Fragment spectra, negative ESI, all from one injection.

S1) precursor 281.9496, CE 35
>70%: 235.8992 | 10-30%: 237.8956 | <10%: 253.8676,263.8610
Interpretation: Reads as inorganic or metal-containing ion. Retention time: 8.5 min.

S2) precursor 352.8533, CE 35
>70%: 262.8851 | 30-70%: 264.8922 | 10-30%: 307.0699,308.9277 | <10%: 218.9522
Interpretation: Reads as inorganic or metal-containing ion. Retention time: 8.5 min.

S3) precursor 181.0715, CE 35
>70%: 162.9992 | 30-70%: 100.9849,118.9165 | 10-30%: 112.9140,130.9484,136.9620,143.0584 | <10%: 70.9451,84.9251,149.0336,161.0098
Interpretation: Ion formula probably C6H13O6-. Some main peaks are unassigned, so the spectrum may be mixed. Retention time: 8.5 min.

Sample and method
Listed for the study as a whole: Petroselinum crispum, blank sample
Mass spectrometer: LTQ-FT (Thermo Fisher Scientific)
Sample metadata: cultivar: Paramount; tissue: root; treatment: cultivation shelf grown, 15N labeled
Dataset: LC-MS analysis of parsley
